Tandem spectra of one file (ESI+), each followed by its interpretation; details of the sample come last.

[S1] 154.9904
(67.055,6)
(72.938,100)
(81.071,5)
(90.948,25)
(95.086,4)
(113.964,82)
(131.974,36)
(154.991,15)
Reads as inorganic or metal-containing ion. Estimated probability 0.80. Retention time: 493 s.

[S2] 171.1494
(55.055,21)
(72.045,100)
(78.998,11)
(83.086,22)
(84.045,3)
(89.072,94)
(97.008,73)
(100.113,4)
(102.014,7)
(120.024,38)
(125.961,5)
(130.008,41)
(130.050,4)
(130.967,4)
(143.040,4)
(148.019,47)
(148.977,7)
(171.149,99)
Fragments: 89.072 C3H9N2O+, 72.045 C3H6NO+. Likely formula C9H18N2O ([M+H]+, ion C9H19N2O+). Estimated probability 0.79. Retention time: 492 s.
Chance of each structure for C9H18N2O [M+H]+: 3-Cyclohexyl-1,1-dimethylurea, CN(C)C(=O)NC1CCCCC1, p=0.43; something else, p=0.57

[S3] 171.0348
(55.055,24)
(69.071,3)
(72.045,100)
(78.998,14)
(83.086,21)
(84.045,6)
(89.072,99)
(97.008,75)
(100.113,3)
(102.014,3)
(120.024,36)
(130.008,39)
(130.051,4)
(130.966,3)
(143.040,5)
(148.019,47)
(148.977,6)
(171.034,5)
No annotation. Retention time: 494 s.

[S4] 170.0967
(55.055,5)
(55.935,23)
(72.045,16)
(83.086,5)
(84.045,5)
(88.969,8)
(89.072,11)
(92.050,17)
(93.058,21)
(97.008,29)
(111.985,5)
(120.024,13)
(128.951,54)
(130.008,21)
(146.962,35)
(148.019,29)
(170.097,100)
Losses from the precursor: C6H6 to 92.050. Ion formula probably C12H12N+. Some main peaks are unassigned, so the spectrum may be mixed. Retention time: 494 s.

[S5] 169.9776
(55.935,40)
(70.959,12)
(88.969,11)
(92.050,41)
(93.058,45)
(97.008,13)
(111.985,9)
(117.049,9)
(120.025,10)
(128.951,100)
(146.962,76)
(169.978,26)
Reads as inorganic or metal-containing ion. Estimated probability 0.80. Retention time: 493 s.

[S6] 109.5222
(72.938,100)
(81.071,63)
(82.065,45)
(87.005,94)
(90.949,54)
Reads as inorganic or metal-containing ion. A better scan would help confirm this. Estimated probability 0.77. Retention time: 494 s.

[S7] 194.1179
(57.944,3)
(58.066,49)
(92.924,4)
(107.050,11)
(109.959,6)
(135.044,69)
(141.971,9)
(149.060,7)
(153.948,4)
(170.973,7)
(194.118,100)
Losses from the precursor: C3H9N to 135.044. Tentatively (4-carboxyphenyl)methyl-trimethylazanium, C[N+](C)(C)Cc1ccc(C(=O)O)cc1 (C11H16NO2, [M]+). Estimated probability 0.55. Retention time: 493 s.
Chance of each structure for C11H16NO2 [M]+: (4-carboxyphenyl)methyl-trimethylazanium, C[N+](C)(C)Cc1ccc(C(=O)O)cc1, p=0.55; (3-carboxyphenyl)methyl-trimethylazanium, C[N+](C)(C)Cc1cccc(C(=O)O)c1, p=0.06; something else, p=0.39

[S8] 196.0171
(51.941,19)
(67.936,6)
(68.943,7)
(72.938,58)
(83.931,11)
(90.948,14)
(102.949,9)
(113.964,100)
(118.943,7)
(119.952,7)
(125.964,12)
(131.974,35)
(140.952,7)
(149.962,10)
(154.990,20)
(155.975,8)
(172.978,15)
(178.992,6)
Reads as inorganic or metal-containing ion. Estimated probability 0.80. Retention time: 491 s.

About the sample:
Organism or sample type: Mus musculus
Acquired on: Q Exactive
Preparation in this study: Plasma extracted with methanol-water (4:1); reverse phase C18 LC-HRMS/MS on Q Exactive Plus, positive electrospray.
Material: blood plasma
Method: C18 positive, Q Exactive Plus
Health: healthy
Treatment: control diet
Extract: methanol-water (4:1)
Strain: C57Bl/6j
Project: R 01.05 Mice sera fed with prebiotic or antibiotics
